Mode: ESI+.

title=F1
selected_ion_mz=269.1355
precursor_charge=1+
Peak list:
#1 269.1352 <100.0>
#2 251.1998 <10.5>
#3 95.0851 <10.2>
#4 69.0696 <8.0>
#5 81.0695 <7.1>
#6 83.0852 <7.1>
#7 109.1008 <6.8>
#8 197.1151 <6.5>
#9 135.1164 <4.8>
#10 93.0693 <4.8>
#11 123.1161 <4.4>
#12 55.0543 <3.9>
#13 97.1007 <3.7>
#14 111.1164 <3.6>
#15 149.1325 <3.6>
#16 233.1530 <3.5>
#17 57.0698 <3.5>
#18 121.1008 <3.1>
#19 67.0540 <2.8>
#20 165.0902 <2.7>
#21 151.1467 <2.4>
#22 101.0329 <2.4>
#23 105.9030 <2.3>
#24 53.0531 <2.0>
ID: Ion formula probably C12H22NaO5+. Another ion of the same compound would help confirm this. (p = 0.85). tR 6.5 min.
Fragment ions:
  m/z 55.0543 C4H7+
  m/z 57.0698 C4H9+
  m/z 67.0540 C5H7+
  m/z 69.0696 C5H9+
  m/z 81.0695 C6H9+
  m/z 83.0852 C6H11+
  m/z 93.0693 C7H9+
  m/z 95.0851 C7H11+
  m/z 97.1007 C7H13+
  m/z 109.1008 C8H13+
  m/z 111.1164 C8H15+
  m/z 121.1008 C9H13+
  m/z 123.1161 C9H15+
  m/z 135.1164 C10H15+
  m/z 149.1325 C11H17+
  m/z 165.0902 C10H13O2+
  m/z 197.1151 C9H18NaO3+
  m/z 269.1352 C12H22NaO5+ (precursor)

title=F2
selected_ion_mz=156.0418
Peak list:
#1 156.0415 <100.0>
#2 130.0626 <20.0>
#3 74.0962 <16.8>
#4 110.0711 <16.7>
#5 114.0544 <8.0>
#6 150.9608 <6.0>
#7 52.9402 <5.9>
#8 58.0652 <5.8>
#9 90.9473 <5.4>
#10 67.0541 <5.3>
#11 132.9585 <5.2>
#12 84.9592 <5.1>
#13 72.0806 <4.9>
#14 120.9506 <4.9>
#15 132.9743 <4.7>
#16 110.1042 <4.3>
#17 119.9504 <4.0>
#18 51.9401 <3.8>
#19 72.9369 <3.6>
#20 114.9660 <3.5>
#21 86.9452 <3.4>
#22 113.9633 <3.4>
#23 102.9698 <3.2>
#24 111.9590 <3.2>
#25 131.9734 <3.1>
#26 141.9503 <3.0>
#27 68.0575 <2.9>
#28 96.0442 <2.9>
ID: Ion formula probably C3H11NO4P+. The call may need more than this one scan. tR 6.5 min.

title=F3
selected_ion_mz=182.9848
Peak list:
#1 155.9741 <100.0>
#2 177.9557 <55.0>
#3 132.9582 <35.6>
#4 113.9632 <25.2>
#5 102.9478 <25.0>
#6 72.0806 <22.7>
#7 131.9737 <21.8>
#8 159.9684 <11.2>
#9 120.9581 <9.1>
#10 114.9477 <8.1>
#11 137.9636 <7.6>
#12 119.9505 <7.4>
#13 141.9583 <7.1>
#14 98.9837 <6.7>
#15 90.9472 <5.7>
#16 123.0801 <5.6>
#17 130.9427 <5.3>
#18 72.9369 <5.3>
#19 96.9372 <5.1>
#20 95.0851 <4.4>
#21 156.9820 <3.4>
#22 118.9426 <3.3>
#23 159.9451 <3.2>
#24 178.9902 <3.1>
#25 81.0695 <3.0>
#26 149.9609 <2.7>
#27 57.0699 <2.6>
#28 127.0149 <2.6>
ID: Likely inorganic or metal-containing ion. (p = 0.80). tR 6.6 min.

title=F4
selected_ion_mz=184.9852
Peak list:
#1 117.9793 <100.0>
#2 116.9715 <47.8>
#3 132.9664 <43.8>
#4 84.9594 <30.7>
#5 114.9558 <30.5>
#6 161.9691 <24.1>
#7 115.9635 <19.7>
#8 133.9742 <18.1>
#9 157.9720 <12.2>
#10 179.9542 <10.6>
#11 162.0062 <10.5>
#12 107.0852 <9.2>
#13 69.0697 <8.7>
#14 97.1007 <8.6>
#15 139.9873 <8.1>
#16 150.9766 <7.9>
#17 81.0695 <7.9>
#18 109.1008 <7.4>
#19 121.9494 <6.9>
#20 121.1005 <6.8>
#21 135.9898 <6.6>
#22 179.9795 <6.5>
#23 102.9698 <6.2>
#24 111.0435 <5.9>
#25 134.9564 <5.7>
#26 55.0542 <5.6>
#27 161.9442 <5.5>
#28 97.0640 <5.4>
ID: Likely inorganic or metal-containing ion. (p = 0.65). tR 6.6 min.

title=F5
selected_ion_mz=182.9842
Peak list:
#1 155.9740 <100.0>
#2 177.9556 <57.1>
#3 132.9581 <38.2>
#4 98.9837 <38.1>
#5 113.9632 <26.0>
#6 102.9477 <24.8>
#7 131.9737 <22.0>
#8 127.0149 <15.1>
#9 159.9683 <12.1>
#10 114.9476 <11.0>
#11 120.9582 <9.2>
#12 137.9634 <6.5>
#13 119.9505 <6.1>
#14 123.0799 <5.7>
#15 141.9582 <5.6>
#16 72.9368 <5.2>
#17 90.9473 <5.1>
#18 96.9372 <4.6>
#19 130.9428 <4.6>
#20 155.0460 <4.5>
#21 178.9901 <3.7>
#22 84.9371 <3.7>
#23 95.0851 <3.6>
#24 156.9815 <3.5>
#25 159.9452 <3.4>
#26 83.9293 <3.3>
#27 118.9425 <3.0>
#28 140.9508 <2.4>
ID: Likely inorganic or metal-containing ion. (p = 0.80). tR 5.9 min.

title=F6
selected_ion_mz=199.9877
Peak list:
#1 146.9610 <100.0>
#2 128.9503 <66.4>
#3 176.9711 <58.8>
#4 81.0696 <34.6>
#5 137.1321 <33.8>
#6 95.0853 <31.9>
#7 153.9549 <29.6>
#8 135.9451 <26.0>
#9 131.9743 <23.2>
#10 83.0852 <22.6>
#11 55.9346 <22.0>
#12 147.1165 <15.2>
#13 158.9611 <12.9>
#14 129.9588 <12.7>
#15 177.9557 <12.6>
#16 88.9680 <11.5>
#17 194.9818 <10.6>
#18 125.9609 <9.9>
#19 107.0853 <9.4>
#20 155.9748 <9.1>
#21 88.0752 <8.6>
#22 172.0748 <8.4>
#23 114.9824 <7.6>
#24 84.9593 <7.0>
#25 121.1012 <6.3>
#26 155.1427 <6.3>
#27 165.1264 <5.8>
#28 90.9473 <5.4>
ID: Likely inorganic or metal-containing ion. (p = 0.80). tR 6.4 min.

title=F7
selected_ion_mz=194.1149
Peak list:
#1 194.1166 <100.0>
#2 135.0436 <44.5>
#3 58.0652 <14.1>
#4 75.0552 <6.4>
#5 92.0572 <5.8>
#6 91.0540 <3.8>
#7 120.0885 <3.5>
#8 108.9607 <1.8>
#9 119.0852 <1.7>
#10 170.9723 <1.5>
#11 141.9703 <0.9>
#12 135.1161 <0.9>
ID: Likely formula C11H15NO2 ([M+H]+, ion C11H16NO2+). (p = 0.83). tR 6.5 min.
Ranked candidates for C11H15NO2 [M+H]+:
  Butyl 4-aminobenzoate, CCCCOC(=O)c1ccc(N)cc1 (0.26)
  not listed (0.74)
Fragment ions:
  m/z 58.0652 C3H8N+
  m/z 91.0540 C7H7+
  m/z 135.0436 C8H7O2+
  m/z 194.1166 C11H16NO2+ (precursor)

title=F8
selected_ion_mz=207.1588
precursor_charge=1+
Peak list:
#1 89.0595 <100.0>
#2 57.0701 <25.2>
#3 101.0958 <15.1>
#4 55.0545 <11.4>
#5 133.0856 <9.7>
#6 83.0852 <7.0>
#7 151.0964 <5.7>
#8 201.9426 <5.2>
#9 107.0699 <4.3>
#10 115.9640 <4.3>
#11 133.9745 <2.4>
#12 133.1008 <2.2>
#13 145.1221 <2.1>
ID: [M+H]+ of C10H22O4, probably Triethylene glycol monobutyl ether, CCCCOCCOCCOCCO. Likely class: Organooxygen compounds. (p = 0.85). tR 5.7 min.
Ranked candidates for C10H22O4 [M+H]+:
  Triethylene glycol monobutyl ether, CCCCOCCOCCOCCO (0.85)
  not listed (0.15)
Fragment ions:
  m/z 55.0545 C4H7+
  m/z 57.0701 C4H9+
  m/z 83.0852 C6H11+
  m/z 89.0595 C4H9O2+
  m/z 101.0958 C6H13O+
  m/z 107.0699 C4H11O3+
  m/z 133.0856 C6H13O3+
  m/z 151.0964 C6H15O4+

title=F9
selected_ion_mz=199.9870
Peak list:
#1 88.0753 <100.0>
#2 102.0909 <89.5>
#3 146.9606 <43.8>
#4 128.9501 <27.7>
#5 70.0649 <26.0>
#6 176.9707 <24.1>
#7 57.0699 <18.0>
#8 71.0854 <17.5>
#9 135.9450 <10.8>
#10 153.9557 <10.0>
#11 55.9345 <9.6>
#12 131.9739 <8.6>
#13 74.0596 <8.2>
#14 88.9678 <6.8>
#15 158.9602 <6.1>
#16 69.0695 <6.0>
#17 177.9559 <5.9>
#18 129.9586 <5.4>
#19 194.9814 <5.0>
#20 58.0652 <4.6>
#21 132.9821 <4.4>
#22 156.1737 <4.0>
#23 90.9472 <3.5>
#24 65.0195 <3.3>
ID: Likely inorganic or metal-containing ion. (p = 0.80). tR 5.9 min.

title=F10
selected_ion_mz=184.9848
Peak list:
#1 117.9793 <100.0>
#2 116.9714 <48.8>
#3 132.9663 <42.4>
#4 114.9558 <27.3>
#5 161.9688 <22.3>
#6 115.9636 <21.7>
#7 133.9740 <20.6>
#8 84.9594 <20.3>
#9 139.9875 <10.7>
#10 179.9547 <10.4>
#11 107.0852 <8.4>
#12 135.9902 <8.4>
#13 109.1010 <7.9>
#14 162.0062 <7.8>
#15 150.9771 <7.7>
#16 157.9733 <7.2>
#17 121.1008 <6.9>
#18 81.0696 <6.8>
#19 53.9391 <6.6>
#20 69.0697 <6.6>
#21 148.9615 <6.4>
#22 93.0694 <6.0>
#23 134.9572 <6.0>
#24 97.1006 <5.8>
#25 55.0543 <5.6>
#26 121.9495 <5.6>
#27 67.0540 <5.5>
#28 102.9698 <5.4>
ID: Likely inorganic or metal-containing ion. (p = 0.80). tR 6.2 min.

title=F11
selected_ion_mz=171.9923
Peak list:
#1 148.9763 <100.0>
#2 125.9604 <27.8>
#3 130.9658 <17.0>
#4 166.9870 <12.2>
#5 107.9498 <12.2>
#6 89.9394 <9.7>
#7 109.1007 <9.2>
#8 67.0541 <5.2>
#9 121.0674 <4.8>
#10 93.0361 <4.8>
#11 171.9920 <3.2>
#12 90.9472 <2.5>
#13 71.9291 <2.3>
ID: Likely inorganic or metal-containing ion. (p = 0.80). tR 5.9 min.

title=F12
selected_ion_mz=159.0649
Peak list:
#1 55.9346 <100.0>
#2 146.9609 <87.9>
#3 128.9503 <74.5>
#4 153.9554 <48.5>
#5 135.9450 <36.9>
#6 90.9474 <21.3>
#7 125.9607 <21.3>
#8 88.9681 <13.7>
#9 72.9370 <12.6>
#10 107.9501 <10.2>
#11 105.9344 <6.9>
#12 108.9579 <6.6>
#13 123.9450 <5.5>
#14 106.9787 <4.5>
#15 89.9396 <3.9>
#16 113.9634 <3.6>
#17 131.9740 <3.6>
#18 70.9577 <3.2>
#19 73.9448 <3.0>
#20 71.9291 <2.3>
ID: Likely inorganic or metal-containing ion. (p = 0.80). tR 5.8 min.

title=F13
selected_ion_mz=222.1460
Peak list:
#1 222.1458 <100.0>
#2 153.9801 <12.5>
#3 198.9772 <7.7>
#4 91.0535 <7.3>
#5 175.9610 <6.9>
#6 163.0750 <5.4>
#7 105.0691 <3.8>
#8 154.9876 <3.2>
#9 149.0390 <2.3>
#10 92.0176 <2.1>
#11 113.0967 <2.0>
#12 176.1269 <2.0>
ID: The ion is C11H21NNaO2+. Another ion of the same compound would help confirm this. tR 6.4 min.

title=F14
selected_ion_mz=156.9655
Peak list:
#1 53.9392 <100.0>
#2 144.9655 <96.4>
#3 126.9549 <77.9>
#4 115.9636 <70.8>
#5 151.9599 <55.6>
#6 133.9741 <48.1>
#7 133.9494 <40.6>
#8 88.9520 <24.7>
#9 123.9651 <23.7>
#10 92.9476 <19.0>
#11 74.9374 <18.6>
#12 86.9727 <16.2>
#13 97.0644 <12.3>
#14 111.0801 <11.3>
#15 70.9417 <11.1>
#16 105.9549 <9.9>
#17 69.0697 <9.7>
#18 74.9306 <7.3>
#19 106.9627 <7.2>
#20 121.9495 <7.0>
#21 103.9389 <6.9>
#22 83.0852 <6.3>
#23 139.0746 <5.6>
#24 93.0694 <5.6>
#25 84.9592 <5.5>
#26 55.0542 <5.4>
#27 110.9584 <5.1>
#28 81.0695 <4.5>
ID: Likely inorganic or metal-containing ion. (p = 0.80). tR 6.1 min.

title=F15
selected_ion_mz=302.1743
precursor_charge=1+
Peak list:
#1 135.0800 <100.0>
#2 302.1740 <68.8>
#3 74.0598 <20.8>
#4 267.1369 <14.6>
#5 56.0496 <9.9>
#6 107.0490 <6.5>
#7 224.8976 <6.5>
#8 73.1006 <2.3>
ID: Tentatively 4-[2-[4-(3-amino-2-hydroxypropoxy)phenyl]propan-2-yl]phenol, CC(C)(c1ccc(O)cc1)c1ccc(OCC(O)CN)cc1 (C18H23NO3, [M+H]+). Likely class: Benzene and substituted derivatives. (p = 0.59). tR 6.2 min.
Ranked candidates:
  4-[2-[4-(3-amino-2-hydroxypropoxy)phenyl]propan-2-yl]phenol, CC(C)(c1ccc(O)cc1)c1ccc(OCC(O)CN)cc1 as [M+H]+ (0.59)
  4-[2-[4-(oxiran-2-ylmethoxy)phenyl]propan-2-yl]phenol, CC(C)(c1ccc(O)cc1)c1ccc(OCC2CO2)cc1 as [M+NH4]+ (0.03)
  not listed (0.38)
Fragment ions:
  m/z 56.0496 C3H6N+
  m/z 74.0598 C3H8NO+
  m/z 107.0490 C7H7O+
  m/z 135.0800 C9H11O+
  m/z 267.1369 C18H19O2+
  m/z 302.1740 C18H24NO3+ (precursor)

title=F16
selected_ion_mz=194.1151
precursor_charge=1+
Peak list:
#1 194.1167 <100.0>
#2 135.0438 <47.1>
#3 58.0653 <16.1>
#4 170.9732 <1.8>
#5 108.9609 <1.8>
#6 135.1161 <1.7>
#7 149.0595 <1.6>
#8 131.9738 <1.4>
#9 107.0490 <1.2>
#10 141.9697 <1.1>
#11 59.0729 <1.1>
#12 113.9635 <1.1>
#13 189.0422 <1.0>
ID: Likely formula C11H15NO2 ([M+H]+, ion C11H16NO2+). (p = 0.86). tR 5.7 min.
Ranked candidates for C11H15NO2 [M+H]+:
  Butyl 4-aminobenzoate, CCCCOC(=O)c1ccc(N)cc1 (0.26)
  not listed (0.74)
Fragment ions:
  m/z 58.0653 C3H8N+
  m/z 135.0438 C8H7O2+
  m/z 194.1167 C11H16NO2+ (precursor)

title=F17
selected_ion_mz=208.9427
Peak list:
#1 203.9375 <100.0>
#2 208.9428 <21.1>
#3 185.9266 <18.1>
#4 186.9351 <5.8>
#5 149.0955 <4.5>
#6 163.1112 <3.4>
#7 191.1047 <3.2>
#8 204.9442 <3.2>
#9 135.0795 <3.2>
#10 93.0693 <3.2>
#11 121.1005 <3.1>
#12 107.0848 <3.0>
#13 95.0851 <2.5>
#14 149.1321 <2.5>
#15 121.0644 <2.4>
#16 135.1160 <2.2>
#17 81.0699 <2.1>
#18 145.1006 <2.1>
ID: Likely inorganic or metal-containing ion. (p = 0.80). tR 5.9 min.

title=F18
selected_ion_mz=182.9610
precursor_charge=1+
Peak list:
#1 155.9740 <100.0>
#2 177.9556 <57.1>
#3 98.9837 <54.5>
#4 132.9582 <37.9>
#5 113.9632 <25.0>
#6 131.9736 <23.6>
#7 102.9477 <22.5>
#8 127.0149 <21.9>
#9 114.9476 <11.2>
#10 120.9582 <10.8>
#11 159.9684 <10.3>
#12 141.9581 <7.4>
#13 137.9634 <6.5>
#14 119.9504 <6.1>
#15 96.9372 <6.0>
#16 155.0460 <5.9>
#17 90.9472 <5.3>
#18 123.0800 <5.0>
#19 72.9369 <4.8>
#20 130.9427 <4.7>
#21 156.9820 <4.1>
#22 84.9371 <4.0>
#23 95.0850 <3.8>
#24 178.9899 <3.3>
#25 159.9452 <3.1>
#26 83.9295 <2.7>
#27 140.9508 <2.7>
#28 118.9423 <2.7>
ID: Likely inorganic or metal-containing ion. (p = 0.80). tR 6.0 min.

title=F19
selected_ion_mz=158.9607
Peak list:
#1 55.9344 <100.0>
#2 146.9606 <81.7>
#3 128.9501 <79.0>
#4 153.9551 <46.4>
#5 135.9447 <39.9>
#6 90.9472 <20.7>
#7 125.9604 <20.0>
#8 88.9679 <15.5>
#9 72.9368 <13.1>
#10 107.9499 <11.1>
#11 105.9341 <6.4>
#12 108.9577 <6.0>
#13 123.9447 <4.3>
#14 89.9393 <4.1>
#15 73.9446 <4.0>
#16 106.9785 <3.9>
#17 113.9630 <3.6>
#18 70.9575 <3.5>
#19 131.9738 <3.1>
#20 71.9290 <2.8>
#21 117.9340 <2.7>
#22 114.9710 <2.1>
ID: Likely inorganic or metal-containing ion. (p = 0.80). tR 6.0 min.

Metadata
Sample metadata: method: laboratory 16; run type: blank
Project: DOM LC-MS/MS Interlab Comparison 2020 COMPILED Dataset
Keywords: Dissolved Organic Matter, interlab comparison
